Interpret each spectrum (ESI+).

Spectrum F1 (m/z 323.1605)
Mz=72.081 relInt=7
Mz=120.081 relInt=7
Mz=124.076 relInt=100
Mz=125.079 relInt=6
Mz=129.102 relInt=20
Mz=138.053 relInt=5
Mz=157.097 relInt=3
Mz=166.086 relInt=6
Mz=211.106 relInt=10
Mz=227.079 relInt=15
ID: Ion formula probably C16H23N2O5+. This scan alone may not settle the call. (p = 0.79). Observed at 2.5 min.
Fragment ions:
- 72.081 C4H10N+
- 120.081 C8H10N+
- 124.076 C7H10NO+ loss of C9H13NO4
- 129.102 C6H13N2O+ loss of C10H10O4
- 166.086 C9H12NO2+ loss of C7H11NO3
- 227.079 C10H13NO5+•

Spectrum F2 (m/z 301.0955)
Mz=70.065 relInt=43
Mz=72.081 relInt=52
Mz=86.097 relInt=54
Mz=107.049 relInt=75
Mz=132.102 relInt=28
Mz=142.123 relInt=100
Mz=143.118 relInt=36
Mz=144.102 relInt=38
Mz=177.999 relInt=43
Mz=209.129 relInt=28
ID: Low-mass fragments fit 144.102 C7H14NO2+, 143.118 C7H15N2O+, 142.123 C8H16NO+, 132.102 C6H14NO2+, 107.049 C7H7O+, 86.097 C5H12N+, 72.081 C4H10N+, 70.065 C4H8N+. Observed at 2.4 min.

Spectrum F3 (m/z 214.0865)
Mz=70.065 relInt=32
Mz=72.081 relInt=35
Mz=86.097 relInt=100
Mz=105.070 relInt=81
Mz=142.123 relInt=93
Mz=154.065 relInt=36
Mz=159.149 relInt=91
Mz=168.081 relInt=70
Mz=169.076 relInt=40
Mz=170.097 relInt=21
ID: Ion formula probably C13H12NO2+. This scan alone may not settle the call. Observed at 2.2 min.

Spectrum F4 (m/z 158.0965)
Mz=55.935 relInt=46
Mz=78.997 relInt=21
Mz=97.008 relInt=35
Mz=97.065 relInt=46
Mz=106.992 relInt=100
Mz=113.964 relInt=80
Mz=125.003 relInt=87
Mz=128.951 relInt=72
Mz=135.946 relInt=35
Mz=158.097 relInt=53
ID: Ion formula probably C11H12N+. Possibly formed in the source. Some main peaks are unassigned, so the spectrum may be mixed. Observed at 2.2 min.

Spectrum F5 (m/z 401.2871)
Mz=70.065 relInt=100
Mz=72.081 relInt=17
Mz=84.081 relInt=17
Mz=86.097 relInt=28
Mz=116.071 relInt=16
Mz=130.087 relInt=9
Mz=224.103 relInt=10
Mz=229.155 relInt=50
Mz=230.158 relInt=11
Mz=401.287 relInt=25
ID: Likely isoleucylleucylarginine, CCC(C)C(N)C(=O)NC(CC(C)C)C(=O)NC(CCCN=C(N)N)C(=O)O or a close isomer (C18H36N6O4, [M+H]+). Likely class: Polypeptides. (p = 0.84). Observed at 2.1 min.
Fragment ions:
- 70.065 C4H8N+
- 72.081 C4H10N+
- 84.081 C5H10N+
- 86.097 C5H12N+
- 116.071 C5H10NO2+
- 130.087 C6H12NO2+
- 229.155 C11H21N2O3+ loss of C7H16N4O
- 401.287 C18H37N6O4+ precursor

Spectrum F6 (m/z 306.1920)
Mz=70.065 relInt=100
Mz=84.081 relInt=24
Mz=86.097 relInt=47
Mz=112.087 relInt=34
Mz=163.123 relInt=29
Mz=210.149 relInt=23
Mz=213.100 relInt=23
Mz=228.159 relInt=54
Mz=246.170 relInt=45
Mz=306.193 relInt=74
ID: Tentative formulas, best first: C14H28NO6+ 0.69. The first would be C14H27NO6 as [M+H]+. Under C14H28NO6+: peaks explained: 246.170 C12H24NO4+, 228.159 C12H22NO3+, 210.149 C12H20NO2+, 86.097 C5H12N+, 84.081 C5H10N+, 70.065 C4H8N+. Losses from the precursor: C2H4O2 to 246.170. Observed at 2.3 min.

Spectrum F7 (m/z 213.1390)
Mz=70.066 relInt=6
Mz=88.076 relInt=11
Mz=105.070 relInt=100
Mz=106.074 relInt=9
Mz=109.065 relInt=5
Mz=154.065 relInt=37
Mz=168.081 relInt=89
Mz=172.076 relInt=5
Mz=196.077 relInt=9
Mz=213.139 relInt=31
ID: Likely formula C14H16N2 ([M+H]+, ion C14H17N2+). (p = 0.82). Observed at 2.3 min.
Fragment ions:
- 70.066 C4H8N+ loss of C10H9N
- 105.070 C8H9+ loss of C6H8N2
- 154.065 C11H8N+ loss of C3H9N
- 168.081 C12H10N+ loss of C2H7N
- 213.139 C14H17N2+ precursor
Possible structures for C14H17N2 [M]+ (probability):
- 3-methyl-1-[(3-methylphenyl)methyl]pyridin-1-ium-2-amine, Cc1cccc(C[n+]2cccc(C)c2N)c1: 0.15
- 5-methyl-1-[(2-methylphenyl)methyl]pyridin-1-ium-2-amine, Cc1ccc(N)[n+](Cc2ccccc2C)c1: 0.10
- 4-methyl-1-[(3-methylphenyl)methyl]pyridin-1-ium-2-amine, Cc1cccc(C[n+]2ccc(C)cc2N)c1: 0.10
- something else: 0.65

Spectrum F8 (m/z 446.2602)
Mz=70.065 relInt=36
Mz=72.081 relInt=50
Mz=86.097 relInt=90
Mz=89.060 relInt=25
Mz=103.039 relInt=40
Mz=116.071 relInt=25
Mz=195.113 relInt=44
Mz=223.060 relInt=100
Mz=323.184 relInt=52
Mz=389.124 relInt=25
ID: Likely formula C19H35N5O7 ([M+H]+, ion C19H36N5O7+). This scan alone may not settle the call. (p = 0.81). Observed at 2.6 min.
Fragment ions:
- 70.065 C4H8N+
- 72.081 C4H10N+
- 86.097 C5H12N+
- 89.060 C4H9O2+
- 103.039 C4H7O3+
- 116.071 C5H10NO2+
- 195.113 C10H15N2O2+
- 223.060 C11H11O5+
- 323.184 C16H25N3O4+•

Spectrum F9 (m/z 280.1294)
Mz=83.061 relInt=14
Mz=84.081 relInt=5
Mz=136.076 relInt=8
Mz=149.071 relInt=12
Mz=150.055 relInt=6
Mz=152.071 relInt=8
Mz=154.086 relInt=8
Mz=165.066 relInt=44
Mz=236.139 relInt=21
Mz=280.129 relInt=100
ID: Tentative formulas, best first: C13H18N3O4+ 0.76. The first would be C13H17N3O4 as [M+H]+. Under C13H18N3O4+: fragments: 236.139 C12H18N3O2+, 165.066 C8H9N2O2+, 154.086 C8H12NO2+, 152.071 C8H10NO2+, 150.055 C8H8NO2+, 149.071 C8H9N2O+, 136.076 C8H10NO+, 84.081 C5H10N+, 83.061 C4H7N2+. Losses from the precursor: CO2 to 236.139. Observed at 2.2 min.

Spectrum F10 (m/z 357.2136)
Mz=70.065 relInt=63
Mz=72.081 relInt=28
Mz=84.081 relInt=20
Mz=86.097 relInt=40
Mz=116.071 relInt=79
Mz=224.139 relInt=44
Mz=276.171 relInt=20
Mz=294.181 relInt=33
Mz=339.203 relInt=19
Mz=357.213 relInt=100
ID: Tentatively Gln-Leu-Pro, CC(C)CC(NC(=O)C(N)CCC(N)=O)C(=O)N1CCCC1C(=O)O or a related isomer (C16H28N4O5, [M+H]+). (p = 0.51). Observed at 2.2 min.
Fragment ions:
- 70.065 C4H8N+
- 72.081 C4H10N+
- 84.081 C5H10N+
- 86.097 C5H12N+
- 116.071 C5H10NO2+
- 224.139 C11H18N3O2+ loss of C5H11NO3
- 276.171 C15H22N3O2+ loss of CH7NO3
- 294.181 C15H24N3O3+ loss of CH5NO2
- 339.203 C16H27N4O4+ loss of H2O
- 357.213 C16H29N4O5+ precursor
Possible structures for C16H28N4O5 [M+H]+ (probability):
- Gln-Leu-Pro, CC(C)CC(NC(=O)C(N)CCC(N)=O)C(=O)N1CCCC1C(=O)O: 0.09
- Gln-Ile-Pro, CCC(C)C(NC(=O)C(N)CCC(N)=O)C(=O)N1CCCC1C(=O)O: 0.04
- something else: 0.87

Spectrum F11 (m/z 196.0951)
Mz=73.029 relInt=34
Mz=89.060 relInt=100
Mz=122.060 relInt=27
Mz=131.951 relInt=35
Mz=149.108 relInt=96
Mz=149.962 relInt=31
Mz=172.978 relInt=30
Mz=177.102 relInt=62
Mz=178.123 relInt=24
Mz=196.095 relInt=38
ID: Low-mass fragments fit 122.060 C7H8NO+, 89.060 C4H9O2+, 73.029 C3H5O2+. Observed at 2.4 min.

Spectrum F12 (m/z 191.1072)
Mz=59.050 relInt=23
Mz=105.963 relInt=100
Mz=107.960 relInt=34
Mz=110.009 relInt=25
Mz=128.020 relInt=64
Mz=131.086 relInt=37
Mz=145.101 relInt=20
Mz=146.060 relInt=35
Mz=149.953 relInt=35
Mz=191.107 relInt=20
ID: The ion is C12H15O2+. This scan alone may not settle the call. Some main peaks are unassigned, so the spectrum may be mixed. Observed at 2.6 min.

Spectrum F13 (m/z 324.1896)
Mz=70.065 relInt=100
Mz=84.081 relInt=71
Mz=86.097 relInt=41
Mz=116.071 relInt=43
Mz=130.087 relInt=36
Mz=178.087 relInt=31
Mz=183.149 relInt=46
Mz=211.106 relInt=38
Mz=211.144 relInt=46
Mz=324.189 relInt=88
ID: Likely formula C14H27N3O4 ([M+Na]+, ion C14H27N3NaO4+). This scan alone may not settle the call. (p = 0.81). Observed at 2.1 min.
Fragment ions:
- 70.065 C4H8N+
- 84.081 C5H10N+
- 86.097 C5H12N+
- 116.071 C5H10NO2+
- 130.087 C6H12NO2+ loss of C8H15N2NaO2
- 178.087 C10H12NO2+ loss of C4H15N2NaO2
- 183.149 C10H19N2O+ loss of C4H8NNaO3
- 211.106 C8H16N2NaO3+ loss of C6H11NO
- 211.144 C11H19N2O2+ loss of C3H8NNaO2
- 324.189 C14H27N3NaO4+ precursor

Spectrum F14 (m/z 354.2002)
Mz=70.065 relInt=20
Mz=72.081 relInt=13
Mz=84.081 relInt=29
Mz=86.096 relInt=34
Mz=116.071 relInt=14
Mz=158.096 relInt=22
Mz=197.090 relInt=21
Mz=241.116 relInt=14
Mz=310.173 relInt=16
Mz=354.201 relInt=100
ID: Likely formula C15H29N3O5 ([M+Na]+, ion C15H29N3NaO5+). This scan alone may not settle the call. (p = 0.92). Observed at 2.1 min.
Fragment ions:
- 70.065 C4H8N+
- 72.081 C4H10N+
- 84.081 C5H10N+
- 86.096 C5H12N+
- 116.071 C5H10NO2+
- 158.096 C11H12N+ loss of C4H17N2NaO5
- 197.090 C7H14N2NaO3+ loss of C8H15NO2
- 241.116 C9H18N2NaO4+ loss of C6H11NO
- 310.173 C13H25N3NaO4+ loss of C2H4O
- 354.201 C15H29N3NaO5+ precursor

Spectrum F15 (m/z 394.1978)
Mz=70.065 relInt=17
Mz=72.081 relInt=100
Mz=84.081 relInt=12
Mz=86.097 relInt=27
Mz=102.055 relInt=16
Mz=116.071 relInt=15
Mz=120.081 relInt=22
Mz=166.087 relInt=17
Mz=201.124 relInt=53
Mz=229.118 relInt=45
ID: Tentatively Val-Glu-Phe, CC(C)C(N)C(=O)NC(CCC(=O)O)C(=O)NC(Cc1ccccc1)C(=O)O or a related isomer (C19H27N3O6, [M+H]+). Likely class: Carboxylic acids and derivatives. (p = 0.69). Observed at 2.5 min.
Fragment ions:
- 70.065 C4H8N+
- 72.081 C4H10N+
- 84.081 C5H10N+
- 86.097 C5H12N+
- 102.055 C4H8NO2+
- 116.071 C5H10NO2+
- 120.081 C8H10N+
- 166.087 C9H12NO2+
- 201.124 C9H17N2O3+ loss of C10H11NO3
- 229.118 C10H17N2O4+ loss of C9H11NO2
Possible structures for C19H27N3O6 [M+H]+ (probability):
- Val-Glu-Phe, CC(C)C(N)C(=O)NC(CCC(=O)O)C(=O)NC(Cc1ccccc1)C(=O)O: 0.69
- something else: 0.31

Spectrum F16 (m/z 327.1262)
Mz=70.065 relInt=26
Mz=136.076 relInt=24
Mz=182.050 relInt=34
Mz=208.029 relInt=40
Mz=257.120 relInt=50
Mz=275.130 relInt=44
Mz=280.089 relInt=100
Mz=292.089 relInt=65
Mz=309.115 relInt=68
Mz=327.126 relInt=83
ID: Tentatively OC1Cc2cccnc2C(=C2CCNCC2)c2ccc(Cl)cc21 or a related isomer (C19H19ClN2O, [M+H]+). Likely class: Benzazepines. (p = 0.51). Observed at 2.4 min.
Fragment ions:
- 70.065 C4H8N+
- 136.076 C8H10NO+ loss of C11H10ClN
- 182.050 C10H11ClO+•
- 257.120 C19H15N+•
- 280.089 C18H15ClN+ loss of CH5NO
- 292.089 C19H15ClN+ loss of H2O + NH3
- 309.115 C19H18ClN2+ loss of H2O
- 327.126 C19H20ClN2O+ precursor
Possible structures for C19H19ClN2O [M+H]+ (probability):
- OC1Cc2cccnc2C(=C2CCNCC2)c2ccc(Cl)cc21: 0.11
- OC1Cc2cc(Cl)ccc2C(=C2CCNCC2)c2ncccc21: 0.09
- [O-][n+]1cccc2c1C(=C1CCNCC1)c1ccc(Cl)cc1CC2: 0.04
- OC1(C2CCNCC2)c2ccc(Cl)cc2C=Cc2cccnc21: 0.03
- something else: 0.73

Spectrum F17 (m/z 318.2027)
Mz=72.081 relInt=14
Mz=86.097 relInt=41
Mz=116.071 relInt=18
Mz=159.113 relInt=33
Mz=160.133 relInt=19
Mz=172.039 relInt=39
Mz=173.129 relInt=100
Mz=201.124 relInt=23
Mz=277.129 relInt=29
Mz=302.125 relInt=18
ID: Likely formula C14H27N3O5 ([M+H]+, ion C14H28N3O5+). Likely class: Carboxylic acids and derivatives. This scan alone may not settle the call. (p = 0.93). Observed at 2.2 min.
Fragment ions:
- 72.081 C4H10N+
- 86.097 C5H12N+
- 116.071 C5H10NO2+
- 159.113 C7H15N2O2+ loss of C7H13NO3
- 160.133 C8H18NO2+ loss of C6H10N2O3
- 172.039 C10H6NO2+ loss of C4H22N2O3
- 173.129 C8H17N2O2+ loss of C6H11NO3
- 201.124 C9H17N2O3+ loss of C5H11NO2
Possible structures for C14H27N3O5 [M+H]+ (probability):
- Ser-Val-Leu, CC(C)CC(NC(=O)C(NC(=O)C(N)CO)C(C)C)C(=O)O: 0.07
- Ser-Val-Ile, CCC(C)C(NC(=O)C(NC(=O)C(N)CO)C(C)C)C(=O)O: 0.05
- something else: 0.88

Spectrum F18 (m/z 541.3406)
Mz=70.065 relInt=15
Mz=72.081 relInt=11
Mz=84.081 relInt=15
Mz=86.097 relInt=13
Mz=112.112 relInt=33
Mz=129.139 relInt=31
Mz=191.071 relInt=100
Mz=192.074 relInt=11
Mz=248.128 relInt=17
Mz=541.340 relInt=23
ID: Likely formula C30H44N4O5 ([M+H]+, ion C30H45N4O5+). (p = 0.88). Observed at 2.4 min.
Fragment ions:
- 70.065 C4H8N+
- 72.081 C4H10N+
- 84.081 C5H10N+
- 86.097 C5H12N+
- 112.112 C7H14N+
- 129.139 C7H17N2+
- 191.071 C11H11O3+
- 248.128 C14H18NO3+
- 541.340 C30H45N4O5+ precursor

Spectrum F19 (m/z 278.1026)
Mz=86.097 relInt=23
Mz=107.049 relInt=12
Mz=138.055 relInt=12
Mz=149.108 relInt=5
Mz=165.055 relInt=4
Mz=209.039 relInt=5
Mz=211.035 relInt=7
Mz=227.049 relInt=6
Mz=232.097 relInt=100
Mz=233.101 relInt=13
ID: Likely formula C14H15NO5 ([M+H]+, ion C14H16NO5+). (p = 0.75). Observed at 2.5 min.
Fragment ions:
- 107.049 C7H7O+ loss of C7H9NO4
- 138.055 C7H8NO2+ loss of C7H8O3
- 165.055 C9H9O3+ loss of C5H7NO2
- 232.097 C13H14NO3+ loss of CH2O2

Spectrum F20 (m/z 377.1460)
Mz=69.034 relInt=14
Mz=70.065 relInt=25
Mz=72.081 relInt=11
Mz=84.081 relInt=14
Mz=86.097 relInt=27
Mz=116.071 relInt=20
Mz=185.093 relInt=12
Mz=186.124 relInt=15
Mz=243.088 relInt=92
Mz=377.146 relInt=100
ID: [M+H]+ of C17H20N4O6, probably Riboflavin, Cc1cc2nc3c(=O)[nH]c(=O)nc-3n(CC(O)C(O)C(O)CO)c2cc1C. Likely class: Pteridines and derivatives. (p = 0.78). Observed at 2.5 min.
Fragment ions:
- 69.034 C4H5O+
- 70.065 C4H8N+
- 72.081 C4H10N+
- 84.081 C5H10N+
- 86.097 C5H12N+
- 116.071 C5H10NO2+
- 185.093 C8H13N2O3+ loss of C9H8N2O3
- 186.124 C8H16N3O2+ loss of C9H5NO4
- 243.088 C12H11N4O2+ loss of C5H10O4
- 377.146 C17H21N4O6+ precursor
Possible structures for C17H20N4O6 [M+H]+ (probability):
- Riboflavin, Cc1cc2nc3c(=O)[nH]c(=O)nc-3n(CC(O)C(O)C(O)CO)c2cc1C: 0.78
- Cc1cc2nc3[nH]c(=O)n(CC(O)C(O)C(O)CO)c(=O)c3nc2cc1C: 0.04
- something else: 0.18

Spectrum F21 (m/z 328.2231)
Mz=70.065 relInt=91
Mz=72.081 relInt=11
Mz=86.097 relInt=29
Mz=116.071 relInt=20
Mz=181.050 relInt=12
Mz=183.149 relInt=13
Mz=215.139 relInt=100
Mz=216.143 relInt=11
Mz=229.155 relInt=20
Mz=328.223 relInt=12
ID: Tentatively CCC(C)C(NC(=O)C1CCCN1C(=O)C(N)C(C)C)C(=O)O or a related isomer (C16H29N3O4, [M+H]+). (p = 0.52). Observed at 2.2 min.
Fragment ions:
- 70.065 C4H8N+
- 72.081 C4H10N+
- 86.097 C5H12N+
- 116.071 C5H10NO2+
- 183.149 C10H19N2O+ loss of C6H11NO3
- 215.139 C10H19N2O3+ loss of C6H11NO
- 229.155 C11H21N2O3+ loss of C5H9NO
- 328.223 C16H30N3O4+ precursor
Possible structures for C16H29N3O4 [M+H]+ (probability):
- Ile-Pro-Val, CCC(C)C(N)C(=O)N1CCCC1C(=O)NC(C(=O)O)C(C)C: 0.28
- Leu-Pro-Val, CC(C)CC(N)C(=O)N1CCCC1C(=O)NC(C(=O)O)C(C)C: 0.10
- CCC(C)C(NC(=O)C1CCCN1C(=O)C(N)C(C)C)C(=O)O: 0.03
- something else: 0.59

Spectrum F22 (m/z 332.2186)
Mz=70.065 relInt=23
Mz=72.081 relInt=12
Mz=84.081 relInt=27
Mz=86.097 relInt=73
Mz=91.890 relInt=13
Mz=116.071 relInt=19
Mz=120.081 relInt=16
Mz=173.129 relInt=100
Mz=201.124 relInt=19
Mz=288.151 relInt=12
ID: Tentatively Ser-Ile-Leu, CCC(C)C(NC(=O)C(N)CO)C(=O)NC(CC(C)C)C(=O)O or a related isomer (C15H29N3O5, [M+H]+). Likely class: Carboxylic acids and derivatives. (p = 0.51). Observed at 2.6 min.
Fragment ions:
- 70.065 C4H8N+
- 72.081 C4H10N+
- 84.081 C5H10N+
- 86.097 C5H12N+
- 116.071 C5H10NO2+
- 120.081 C8H10N+
- 173.129 C8H17N2O2+ loss of C7H13NO3
- 201.124 C9H17N2O3+ loss of C6H13NO2

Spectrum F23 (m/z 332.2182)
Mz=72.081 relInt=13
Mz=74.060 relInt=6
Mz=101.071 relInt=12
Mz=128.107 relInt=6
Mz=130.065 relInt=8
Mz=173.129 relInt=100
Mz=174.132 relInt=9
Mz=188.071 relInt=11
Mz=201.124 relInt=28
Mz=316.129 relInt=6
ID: Likely formula C15H29N3O5 ([M+H]+, ion C15H30N3O5+). (p = 0.96). Observed at 2.1 min.
Fragment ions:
- 72.081 C4H10N+
- 74.060 C3H8NO+
- 101.071 C4H9N2O+
- 128.107 C7H14NO+
- 130.065 C9H8N+
- 173.129 C8H17N2O2+ loss of C7H13NO3
- 201.124 C9H17N2O3+ loss of C6H13NO2
Possible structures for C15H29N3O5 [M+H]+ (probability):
- Thr-Val-Leu, CC(C)CC(NC(=O)C(NC(=O)C(N)C(C)O)C(C)C)C(=O)O: 0.21
- Thr-Val-Ile, CCC(C)C(NC(=O)C(NC(=O)C(N)C(C)O)C(C)C)C(=O)O: 0.09
- something else: 0.70

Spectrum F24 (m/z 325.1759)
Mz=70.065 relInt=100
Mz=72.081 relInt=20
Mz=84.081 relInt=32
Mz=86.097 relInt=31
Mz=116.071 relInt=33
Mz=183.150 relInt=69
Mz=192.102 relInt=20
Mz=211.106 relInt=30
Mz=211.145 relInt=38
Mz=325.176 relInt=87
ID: Ion formula probably C16H25N2O5+. (p = 0.64). Observed at 2.1 min.
Fragment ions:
- 70.065 C4H8N+
- 72.081 C4H10N+
- 84.081 C5H10N+
- 86.097 C5H12N+
- 116.071 C5H10NO2+
- 183.150 C10H19N2O+ loss of C6H6O4
- 192.102 C11H14NO2+ loss of C5H11NO3
- 211.145 C11H19N2O2+ loss of C5H6O3
- 325.176 C16H25N2O5+ precursor

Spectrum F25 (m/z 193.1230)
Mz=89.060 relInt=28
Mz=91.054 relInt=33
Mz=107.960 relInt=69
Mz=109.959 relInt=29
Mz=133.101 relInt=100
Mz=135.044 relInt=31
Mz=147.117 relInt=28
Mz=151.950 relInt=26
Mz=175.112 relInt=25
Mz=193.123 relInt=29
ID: Likely formula C12H16O2 ([M+H]+, ion C12H17O2+). (p = 0.79). Observed at 2.4 min.
Fragment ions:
- 91.054 C7H7+ loss of C5H10O2
- 133.101 C10H13+ loss of C2H4O2
- 135.044 C8H7O2+ loss of C4H10
- 147.117 C11H15+ loss of CH2O2
- 175.112 C12H15O+ loss of H2O
- 193.123 C12H17O2+ precursor

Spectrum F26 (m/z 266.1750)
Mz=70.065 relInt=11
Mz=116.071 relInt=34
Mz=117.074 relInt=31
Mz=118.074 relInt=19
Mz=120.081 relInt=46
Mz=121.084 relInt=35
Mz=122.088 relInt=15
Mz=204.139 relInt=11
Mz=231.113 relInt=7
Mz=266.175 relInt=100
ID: Ion formula probably C15H24NO3+. This scan alone may not settle the call. Observed at 2.4 min.

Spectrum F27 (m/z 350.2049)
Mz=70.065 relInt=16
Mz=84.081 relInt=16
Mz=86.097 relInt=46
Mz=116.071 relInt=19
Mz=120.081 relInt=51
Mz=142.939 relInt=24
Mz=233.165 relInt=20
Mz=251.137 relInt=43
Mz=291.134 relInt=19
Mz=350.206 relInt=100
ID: Ion formula probably C16H29N3NaO4+. Another ion of the same compound would help confirm this. (p = 0.58). Observed at 2.3 min.
Fragment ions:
- 70.065 C4H8N+
- 84.081 C5H10N+
- 86.097 C5H12N+
- 116.071 C5H10NO2+
- 120.081 C8H10N+
- 233.165 C14H21N2O+ loss of C2H8NNaO3
- 251.137 C11H20N2NaO3+ loss of C5H9NO
- 350.206 C16H29N3NaO4+ precursor

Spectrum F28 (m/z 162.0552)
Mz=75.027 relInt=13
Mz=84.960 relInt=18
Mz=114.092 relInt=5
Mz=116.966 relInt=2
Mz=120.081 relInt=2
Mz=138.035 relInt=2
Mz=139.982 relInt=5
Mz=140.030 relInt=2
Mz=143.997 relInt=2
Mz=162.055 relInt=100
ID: Ion formula probably C9H8NO2+. This scan alone may not settle the call. Observed at 2.4 min.

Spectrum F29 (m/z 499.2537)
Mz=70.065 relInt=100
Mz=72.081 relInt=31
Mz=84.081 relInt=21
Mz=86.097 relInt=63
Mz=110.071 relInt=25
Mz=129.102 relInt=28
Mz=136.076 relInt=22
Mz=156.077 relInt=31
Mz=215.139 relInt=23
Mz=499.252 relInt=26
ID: Low-mass fragments fit 156.077 C6H10N3O2+, 136.076 C8H10NO+, 129.102 C6H13N2O+, 110.071 C5H8N3+, 86.097 C5H12N+, 84.081 C5H10N+, 72.081 C4H10N+, 70.065 C4H8N+. Observed at 2.4 min.

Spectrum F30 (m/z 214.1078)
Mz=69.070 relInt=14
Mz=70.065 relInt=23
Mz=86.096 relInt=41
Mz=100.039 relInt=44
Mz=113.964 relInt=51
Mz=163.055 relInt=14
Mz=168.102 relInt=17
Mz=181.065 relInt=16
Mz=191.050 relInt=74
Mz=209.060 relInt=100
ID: The ion is C10H16NO4+. This scan alone may not settle the call. Some main peaks are unassigned, so the spectrum may be mixed. Observed at 2.5 min.

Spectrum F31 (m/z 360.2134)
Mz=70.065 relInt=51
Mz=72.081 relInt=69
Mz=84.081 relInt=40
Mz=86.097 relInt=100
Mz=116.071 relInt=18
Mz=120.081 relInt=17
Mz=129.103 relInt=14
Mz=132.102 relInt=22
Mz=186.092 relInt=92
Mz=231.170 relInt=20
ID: Ion formula probably C16H30N3O6+. This scan alone may not settle the call. (p = 0.78). Observed at 2.4 min.
Fragment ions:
- 70.065 C4H8N+
- 72.081 C4H10N+
- 84.081 C5H10N+
- 86.097 C5H12N+
- 116.071 C5H10NO2+
- 120.081 C8H10N+
- 129.103 C6H13N2O+
- 132.102 C6H14NO2+
- 186.092 C12H12NO+ loss of C4H18N2O5
- 231.170 C11H23N2O3+ loss of C5H7NO3
Possible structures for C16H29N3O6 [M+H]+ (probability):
- Leu-Glu-Val, CC(C)CC(N)C(=O)NC(CCC(=O)O)C(=O)NC(C(=O)O)C(C)C: 0.10
- Ile-Glu-Val, CCC(C)C(N)C(=O)NC(CCC(=O)O)C(=O)NC(C(=O)O)C(C)C: 0.08
- Glu-Ile-Val, CCC(C)C(NC(=O)C(N)CCC(=O)O)C(=O)NC(C(=O)O)C(C)C: 0.04
- Val-Glu-Ile, CCC(C)C(NC(=O)C(CCC(=O)O)NC(=O)C(N)C(C)C)C(=O)O: 0.04
- something else: 0.74

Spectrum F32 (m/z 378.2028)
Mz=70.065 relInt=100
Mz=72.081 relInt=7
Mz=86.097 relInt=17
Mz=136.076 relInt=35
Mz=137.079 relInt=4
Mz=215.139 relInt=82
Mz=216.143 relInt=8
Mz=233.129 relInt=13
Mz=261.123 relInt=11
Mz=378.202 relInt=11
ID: Tentatively Tyr-Pro-Val, CC(C)C(NC(=O)C1CCCN1C(=O)C(N)Cc1ccc(O)cc1)C(=O)O or a related isomer (C19H27N3O5, [M+H]+). Likely class: Carboxylic acids and derivatives. (p = 0.69). Observed at 2.2 min.
Fragment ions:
- 70.065 C4H8N+
- 72.081 C4H10N+
- 86.097 C5H12N+
- 136.076 C8H10NO+
- 215.139 C10H19N2O3+ loss of C9H9NO2
- 233.129 C13H17N2O2+ loss of C6H11NO3
- 261.123 C14H17N2O3+ loss of C5H11NO2
- 378.202 C19H28N3O5+ precursor
Possible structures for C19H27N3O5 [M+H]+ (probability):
- Tyr-Pro-Val, CC(C)C(NC(=O)C1CCCN1C(=O)C(N)Cc1ccc(O)cc1)C(=O)O: 0.69
- something else: 0.31

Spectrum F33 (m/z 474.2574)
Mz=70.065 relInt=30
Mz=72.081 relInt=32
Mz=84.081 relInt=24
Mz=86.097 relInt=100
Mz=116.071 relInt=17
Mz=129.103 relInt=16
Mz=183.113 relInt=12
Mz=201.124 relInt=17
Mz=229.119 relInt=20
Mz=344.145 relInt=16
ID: Likely formula C20H35N5O8 ([M+H]+, ion C20H36N5O8+). (p = 0.73). Observed at 2.3 min.
Fragment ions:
- 70.065 C4H8N+
- 72.081 C4H10N+
- 84.081 C5H10N+
- 86.097 C5H12N+
- 116.071 C5H10NO2+
- 129.103 C6H13N2O+
- 183.113 C9H15N2O2+
- 201.124 C9H17N2O3+
- 229.119 C10H17N2O4+
- 344.145 C14H22N3O7+ loss of C6H14N2O

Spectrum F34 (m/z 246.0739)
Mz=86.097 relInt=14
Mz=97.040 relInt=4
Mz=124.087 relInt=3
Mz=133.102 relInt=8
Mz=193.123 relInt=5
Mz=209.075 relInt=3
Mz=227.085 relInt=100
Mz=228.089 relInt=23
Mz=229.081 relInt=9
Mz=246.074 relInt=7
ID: The ion is C11H13NNaO4+. Another ion of the same compound would help confirm this. Some main peaks are unassigned, so the spectrum may be mixed. Observed at 2.4 min.

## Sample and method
Organism or sample type: Homo sapiens
MS platform: Q Exactive
Study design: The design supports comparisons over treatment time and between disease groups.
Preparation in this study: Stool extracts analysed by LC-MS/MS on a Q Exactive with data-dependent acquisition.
Material: feces
Clinical group: ulcerative colitis
Time: week 14
Data set: Untargeted Metabolomics Samples UCSD
Keywords: untargeted metabolomics, LCMS
